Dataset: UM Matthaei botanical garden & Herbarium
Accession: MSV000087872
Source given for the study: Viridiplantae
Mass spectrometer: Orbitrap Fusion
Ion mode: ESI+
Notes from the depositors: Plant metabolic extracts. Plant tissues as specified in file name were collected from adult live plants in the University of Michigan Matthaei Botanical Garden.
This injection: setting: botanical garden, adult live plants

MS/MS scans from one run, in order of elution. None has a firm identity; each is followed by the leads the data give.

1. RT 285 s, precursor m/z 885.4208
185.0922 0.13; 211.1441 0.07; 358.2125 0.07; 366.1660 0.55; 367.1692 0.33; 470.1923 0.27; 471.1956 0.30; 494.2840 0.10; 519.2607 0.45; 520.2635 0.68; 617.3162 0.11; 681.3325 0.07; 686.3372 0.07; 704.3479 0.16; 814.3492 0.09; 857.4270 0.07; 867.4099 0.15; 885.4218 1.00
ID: C46H58N7O11+; most likely C46H57N7O11 as [M+H]+. No structure assigned. The selected precursor is its M+1 isotope peak. (p = 0.72)

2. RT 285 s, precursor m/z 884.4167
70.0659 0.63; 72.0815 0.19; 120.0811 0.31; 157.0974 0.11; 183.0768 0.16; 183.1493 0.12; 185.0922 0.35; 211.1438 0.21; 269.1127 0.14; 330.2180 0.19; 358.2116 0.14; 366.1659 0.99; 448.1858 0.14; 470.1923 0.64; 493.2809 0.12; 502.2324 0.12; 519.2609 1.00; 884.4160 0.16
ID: C46H58N7O11+; most likely C46H57N7O11 as [M+H]+. No structure assigned. (p = 0.78).
Fragment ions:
884.4160 precursor
366.1659 C17H24N3O6+
330.2180 C19H28N3O2+
269.1127 C12H17N2O5+
211.1438 C11H19N2O2+
185.0922 C8H13N2O3+
183.1493 C10H19N2O+
183.0768 C8H11N2O3+
157.0974 C7H13N2O2+
120.0811 C8H10N+
72.0815 C4H10N+
70.0659 C4H8N+

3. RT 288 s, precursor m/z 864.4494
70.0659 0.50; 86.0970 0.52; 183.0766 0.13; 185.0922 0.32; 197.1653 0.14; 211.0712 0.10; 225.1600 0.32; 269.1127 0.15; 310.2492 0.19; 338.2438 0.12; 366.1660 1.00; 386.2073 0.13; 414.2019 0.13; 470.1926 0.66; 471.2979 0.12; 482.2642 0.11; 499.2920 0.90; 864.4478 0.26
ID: Low-mass fragments fit 86.0970 C5H12N+. Possible markers: 86.0970 (leucine or isoleucine immonium).

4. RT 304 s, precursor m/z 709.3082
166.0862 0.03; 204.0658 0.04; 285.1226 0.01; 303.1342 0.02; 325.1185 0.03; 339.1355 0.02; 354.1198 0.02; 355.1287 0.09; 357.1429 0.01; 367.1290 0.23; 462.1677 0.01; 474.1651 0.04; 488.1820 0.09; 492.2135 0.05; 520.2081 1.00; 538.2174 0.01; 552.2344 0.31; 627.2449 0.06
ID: Ranked ion formulas (unconfirmed): C36H45N4O11+ (score 0.11, explains 100%).

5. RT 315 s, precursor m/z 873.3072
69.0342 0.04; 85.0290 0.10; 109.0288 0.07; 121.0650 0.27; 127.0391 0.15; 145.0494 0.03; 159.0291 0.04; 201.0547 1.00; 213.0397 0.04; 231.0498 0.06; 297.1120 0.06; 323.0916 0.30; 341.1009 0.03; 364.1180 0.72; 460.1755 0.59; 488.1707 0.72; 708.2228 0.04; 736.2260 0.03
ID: Best ion formula, uncertain: C43H50N2NaO16+. This ion alone may not settle the call. (p = 0.54).
Fragment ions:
488.1707 C28H26NO7+
460.1755 C27H26NO6+
364.1180 C21H18NO5+
323.0916 C19H15O5+
297.1120 C18H17O4+
231.0498 C9H11O7+
201.0547 C12H9O3+
159.0291 C6H7O5+
127.0391 C6H7O3+
121.0650 C8H9O+
109.0288 C6H5O2+
85.0290 C4H5O2+

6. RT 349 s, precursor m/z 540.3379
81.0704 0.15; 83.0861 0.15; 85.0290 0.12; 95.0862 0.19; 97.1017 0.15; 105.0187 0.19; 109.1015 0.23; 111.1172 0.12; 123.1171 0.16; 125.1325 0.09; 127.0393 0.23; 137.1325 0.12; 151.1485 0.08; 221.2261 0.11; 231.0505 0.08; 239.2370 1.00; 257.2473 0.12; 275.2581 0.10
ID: Best ion formula, uncertain: C25H50NO11+. (p = 0.58).
Fragment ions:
275.2581 C16H35O3+
257.2473 C16H33O2+
239.2370 C16H31O+
231.0505 C9H11O7+
221.2261 C16H29+
151.1485 C11H19+
137.1325 C10H17+
127.0393 C6H7O3+
125.1325 C9H17+
123.1171 C9H15+
111.1172 C8H15+
109.1015 C8H13+
105.0187 C3H5O4+
97.1017 C7H13+
95.0862 C7H11+
85.0290 C4H5O2+
83.0861 C6H11+
81.0704 C6H9+

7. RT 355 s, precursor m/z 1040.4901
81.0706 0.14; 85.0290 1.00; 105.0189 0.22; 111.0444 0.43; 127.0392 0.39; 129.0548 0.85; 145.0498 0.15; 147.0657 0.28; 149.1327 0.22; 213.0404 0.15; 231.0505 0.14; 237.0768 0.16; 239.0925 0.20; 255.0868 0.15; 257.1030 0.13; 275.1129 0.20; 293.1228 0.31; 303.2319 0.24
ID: C47H78NO24+; most likely C47H74O24 as [M+NH4]+. No structure assigned. (p = 0.85).
Fragment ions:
303.2319 C20H31O2+
293.1228 C12H21O8+
275.1129 C12H19O7+
257.1030 C12H17O6+
255.0868 C12H15O6+
239.0925 C12H15O5+
237.0768 C12H13O5+
231.0505 C9H11O7+
213.0404 C9H9O6+
149.1327 C11H17+
147.0657 C6H11O4+
145.0498 C6H9O4+
129.0548 C6H9O3+
127.0392 C6H7O3+
111.0444 C6H7O2+
105.0189 C3H5O4+
85.0290 C4H5O2+
81.0706 C6H9+

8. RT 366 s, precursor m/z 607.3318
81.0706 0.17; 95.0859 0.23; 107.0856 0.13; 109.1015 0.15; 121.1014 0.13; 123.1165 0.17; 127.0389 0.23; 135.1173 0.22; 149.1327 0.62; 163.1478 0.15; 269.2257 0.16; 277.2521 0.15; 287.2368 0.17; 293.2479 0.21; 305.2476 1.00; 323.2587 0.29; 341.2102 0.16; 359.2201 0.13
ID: Best ion formula, uncertain: C29H51O13+. This ion alone may not settle the call. (p = 0.50).
Fragment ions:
323.2587 C20H35O3+
305.2476 C20H33O2+
293.2479 C19H33O2+
287.2368 C20H31O+
277.2521 C19H33O+
269.2257 C20H29+
163.1478 C12H19+
149.1327 C11H17+
135.1173 C10H15+
127.0389 C6H7O3+
123.1165 C9H15+
121.1014 C9H13+
109.1015 C8H13+
107.0856 C8H11+
95.0859 C7H11+
81.0706 C6H9+

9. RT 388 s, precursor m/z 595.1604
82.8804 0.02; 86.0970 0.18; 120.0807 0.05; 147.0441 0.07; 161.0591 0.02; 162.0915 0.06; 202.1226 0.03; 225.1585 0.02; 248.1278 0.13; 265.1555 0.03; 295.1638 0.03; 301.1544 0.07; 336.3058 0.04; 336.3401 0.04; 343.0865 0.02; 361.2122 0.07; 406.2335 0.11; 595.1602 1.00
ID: Low-mass fragments fit 120.0807 C8H10N+, 86.0970 C5H12N+. Possible markers: 120.0807 (phenylalanine immonium), 86.0970 (leucine or isoleucine immonium).

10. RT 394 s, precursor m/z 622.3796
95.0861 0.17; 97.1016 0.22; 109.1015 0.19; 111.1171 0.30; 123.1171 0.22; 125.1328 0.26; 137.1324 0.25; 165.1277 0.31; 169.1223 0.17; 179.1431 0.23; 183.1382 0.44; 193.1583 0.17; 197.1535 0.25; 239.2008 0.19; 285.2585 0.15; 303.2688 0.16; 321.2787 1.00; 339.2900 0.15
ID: Best ion formula, uncertain: C30H56NO12+. This ion alone may not settle the call. (p = 0.75).
Fragment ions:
339.2900 C21H39O3+
321.2787 C21H37O2+
303.2688 C21H35O+
285.2585 C21H33+
239.2008 C15H27O2+
197.1535 C12H21O2+
193.1583 C13H21O+
183.1382 C11H19O2+
179.1431 C12H19O+
169.1223 C10H17O2+
165.1277 C11H17O+
137.1324 C10H17+
125.1328 C9H17+
123.1171 C9H15+
111.1171 C8H15+
109.1015 C8H13+
97.1016 C7H13+
95.0861 C7H11+

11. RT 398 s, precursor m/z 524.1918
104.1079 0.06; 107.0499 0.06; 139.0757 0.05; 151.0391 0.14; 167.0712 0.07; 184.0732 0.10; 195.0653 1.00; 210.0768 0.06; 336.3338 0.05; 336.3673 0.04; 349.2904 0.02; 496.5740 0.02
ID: Best ion formula, uncertain: C28H30NO9+. This ion alone may not settle the call. (p = 0.52).
Fragment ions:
210.0768 C10H12NO4+
195.0653 C10H11O4+
184.0732 C9H12O4+•
167.0712 C9H11O3+
151.0391 C8H7O3+
139.0757 C8H11O2+
107.0499 C7H7O+
104.1079 C5H14NO+

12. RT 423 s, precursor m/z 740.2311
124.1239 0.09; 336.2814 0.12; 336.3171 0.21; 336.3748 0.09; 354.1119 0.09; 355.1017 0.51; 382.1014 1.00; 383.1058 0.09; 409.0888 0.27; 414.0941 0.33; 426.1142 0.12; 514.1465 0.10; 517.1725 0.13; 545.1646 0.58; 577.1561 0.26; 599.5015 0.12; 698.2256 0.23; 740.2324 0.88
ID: Ranked ion formulas (unconfirmed): C38H39NNaO13+ (score 0.18, explains 77%).

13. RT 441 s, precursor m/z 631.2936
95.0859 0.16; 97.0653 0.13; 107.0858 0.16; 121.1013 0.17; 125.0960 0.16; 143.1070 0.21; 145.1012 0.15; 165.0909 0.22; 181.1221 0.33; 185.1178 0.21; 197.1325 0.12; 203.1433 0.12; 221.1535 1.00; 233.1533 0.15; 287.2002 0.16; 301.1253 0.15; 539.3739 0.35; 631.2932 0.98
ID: C28H48NaO14+; most likely C28H48O14 as [M+Na]+. No structure assigned. A better scan would help confirm this. (p = 0.89).
Fragment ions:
631.2932 precursor
301.1253 C12H22NaO7+
287.2002 C19H27O2+
233.1533 C15H21O2+
221.1535 C14H21O2+
203.1433 C14H19O+
197.1325 C15H17+
185.1178 C10H17O3+
181.1221 C11H17O2+
165.0909 C10H13O2+
145.1012 C11H13+
143.1070 C8H15O2+
125.0960 C8H13O+
121.1013 C9H13+
107.0858 C8H11+
97.0653 C6H9O+
95.0859 C7H11+

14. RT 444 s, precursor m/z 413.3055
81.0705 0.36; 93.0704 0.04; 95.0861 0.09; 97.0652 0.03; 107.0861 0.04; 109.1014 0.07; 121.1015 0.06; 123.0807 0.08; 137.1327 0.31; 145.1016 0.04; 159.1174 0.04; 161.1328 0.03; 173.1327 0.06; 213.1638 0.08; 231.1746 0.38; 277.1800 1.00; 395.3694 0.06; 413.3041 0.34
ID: C27H41O3+; most likely C27H40O3 as [M+H]+. No structure assigned. (p = 0.79).
Fragment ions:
413.3041 precursor
277.1800 C17H25O3+
231.1746 C16H23O+
213.1638 C16H21+
173.1327 C13H17+
137.1327 C10H17+
123.0807 C8H11O+
121.1015 C9H13+
109.1014 C8H13+
95.0861 C7H11+
93.0704 C7H9+
81.0705 C6H9+

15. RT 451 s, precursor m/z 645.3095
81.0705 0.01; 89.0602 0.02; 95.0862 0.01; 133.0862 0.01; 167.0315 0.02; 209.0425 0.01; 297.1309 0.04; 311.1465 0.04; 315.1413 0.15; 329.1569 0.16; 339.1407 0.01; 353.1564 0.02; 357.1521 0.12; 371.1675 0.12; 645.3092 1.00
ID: [M+Na]+ of C29H50O14; a weak lead is CCC(C)CCCC(=O)OC1C(OC2(CO)OC(COC(C)=O)C(O)C2O)OC(CO)C(O)C1OC(=O)CCCC(C)C or something close to it. (p = 0.52).
Possible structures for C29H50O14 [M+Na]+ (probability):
17% CCC(C)CCCC(=O)OC1C(OC2(CO)OC(COC(C)=O)C(O)C2O)OC(CO)C(O)C1OC(=O)CCCC(C)C
83% none of these
Fragment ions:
645.3092 precursor
371.1675 C16H28NaO8+
357.1521 C15H26NaO8+
353.1564 C16H26NaO7+
339.1407 C15H24NaO7+
329.1569 C14H26NaO7+
315.1413 C13H24NaO7+
311.1465 C14H24NaO6+
297.1309 C13H22NaO6+
167.0315 C6H8NaO4+
133.0862 C6H13O3+
95.0862 C7H11+
89.0602 C4H9O2+

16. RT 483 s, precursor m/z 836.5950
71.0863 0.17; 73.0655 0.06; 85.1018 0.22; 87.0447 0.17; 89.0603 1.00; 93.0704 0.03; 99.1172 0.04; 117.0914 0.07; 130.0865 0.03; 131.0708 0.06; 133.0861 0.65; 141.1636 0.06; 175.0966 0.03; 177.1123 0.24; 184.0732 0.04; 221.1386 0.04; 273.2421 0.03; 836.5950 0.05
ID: [M+NH4]+ of C40H82O16; a weak lead is CCCCCCCCCCOCCOCCOCCOCCOCCOCCOCCOCCOCCOCCOCCOCCOCCOCCOCCO or something close to it. Likely class: Organooxygen compounds. (p = 0.52).
Possible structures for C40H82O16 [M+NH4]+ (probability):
43% CCCCCCCCCCOCCOCCOCCOCCOCCOCCOCCOCCOCCOCCOCCOCCOCCOCCOCCO
57% none of these
Fragment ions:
836.5950 precursor
221.1386 C10H21O5+
177.1123 C8H17O4+
141.1636 C10H21+
133.0861 C6H13O3+
131.0708 C6H11O3+
117.0914 C6H13O2+
99.1172 C7H15+
89.0603 C4H9O2+
87.0447 C4H7O2+
85.1018 C6H13+
73.0655 C4H9O+
71.0863 C5H11+

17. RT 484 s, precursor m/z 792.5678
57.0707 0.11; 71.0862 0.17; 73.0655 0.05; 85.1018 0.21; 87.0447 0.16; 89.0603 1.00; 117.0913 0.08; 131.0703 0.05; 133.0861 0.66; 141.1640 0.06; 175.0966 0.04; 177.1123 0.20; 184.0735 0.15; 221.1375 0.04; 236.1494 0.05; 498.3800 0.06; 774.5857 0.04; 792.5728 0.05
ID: [M+NH4]+ of C38H78O15; a weak lead is CCCCCCCCCCOCCOCCOCCOCCOCCOCCOCCOCCOCCOCCOCCOCCOCCOCCO or something close to it. (p = 0.69).
Possible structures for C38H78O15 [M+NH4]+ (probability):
69% CCCCCCCCCCOCCOCCOCCOCCOCCOCCOCCOCCOCCOCCOCCOCCOCCOCCO
31% none of these
Fragment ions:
792.5728 precursor
236.1494 C10H22NO5+
184.0735 C9H12O4+•
177.1123 C8H17O4+
141.1640 C10H21+
133.0861 C6H13O3+
131.0703 C6H11O3+
117.0913 C6H13O2+
89.0603 C4H9O2+
87.0447 C4H7O2+
85.1018 C6H13+
73.0655 C4H9O+
71.0862 C5H11+
57.0707 C4H9+

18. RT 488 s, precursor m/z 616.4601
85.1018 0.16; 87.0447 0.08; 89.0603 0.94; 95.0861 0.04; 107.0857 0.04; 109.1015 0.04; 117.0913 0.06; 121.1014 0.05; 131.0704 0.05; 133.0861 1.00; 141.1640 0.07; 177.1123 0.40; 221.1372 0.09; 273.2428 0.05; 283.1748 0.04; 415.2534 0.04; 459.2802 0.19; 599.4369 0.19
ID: [M+NH4]+ of C30H62O11; a weak lead is CCCCCCCCCCOCCOCCOCCOCCOCCOCCOCCOCCOCCOCCO or something close to it. Likely class: Organooxygen compounds. (p = 0.57).
Possible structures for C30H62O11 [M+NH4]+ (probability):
57% CCCCCCCCCCOCCOCCOCCOCCOCCOCCOCCOCCOCCOCCO
43% none of these
Fragment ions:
599.4369 C30H63O11+ (NH3 lost)
459.2802 C20H43O11+
273.2428 C16H33O3+
177.1123 C8H17O4+
141.1640 C10H21+
133.0861 C6H13O3+
131.0704 C6H11O3+
121.1014 C9H13+
117.0913 C6H13O2+
89.0603 C4H9O2+
87.0447 C4H7O2+
85.1018 C6H13+

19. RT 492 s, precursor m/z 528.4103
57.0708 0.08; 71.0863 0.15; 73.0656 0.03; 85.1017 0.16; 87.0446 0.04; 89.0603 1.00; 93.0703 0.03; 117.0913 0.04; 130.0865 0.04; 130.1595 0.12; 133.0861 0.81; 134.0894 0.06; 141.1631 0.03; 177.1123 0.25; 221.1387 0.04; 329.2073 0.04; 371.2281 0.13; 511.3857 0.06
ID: [M+NH4]+ of C26H54O9; a weak lead is CCCCCCCCCCOCCOCCOCCOCCOCCOCCOCCOCCO or something close to it. Likely class: Organooxygen compounds. (p = 0.70).
Possible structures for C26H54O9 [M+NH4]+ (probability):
70% CCCCCCCCCCOCCOCCOCCOCCOCCOCCOCCOCCO
30% none of these
Fragment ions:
511.3857 C26H55O9+ (NH3 lost)
371.2281 C16H35O9+
177.1123 C8H17O4+
133.0861 C6H13O3+
89.0603 C4H9O2+
87.0446 C4H7O2+
85.1017 C6H13+
71.0863 C5H11+
57.0708 C4H9+

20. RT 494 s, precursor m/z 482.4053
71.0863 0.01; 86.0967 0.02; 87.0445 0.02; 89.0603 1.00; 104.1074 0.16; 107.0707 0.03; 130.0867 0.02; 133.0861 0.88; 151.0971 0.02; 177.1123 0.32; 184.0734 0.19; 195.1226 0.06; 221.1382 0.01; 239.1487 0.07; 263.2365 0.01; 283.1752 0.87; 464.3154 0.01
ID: C25H56NO7+; most likely C25H52O7 as [M+NH4]+. No structure assigned. Likely class: Organooxygen compounds. (p = 0.88).
Possible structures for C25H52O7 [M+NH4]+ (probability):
27% CCCCCCCCCCCCCOCCOCCOCCOCCOCCOCCO
8% CCCCCCCCCCCC(C)OCCOCCOCCOCCOCCOCCO (in silico)
65% none of these
Fragment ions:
283.1752 C12H27O7+
239.1487 C10H23O6+
195.1226 C8H19O5+
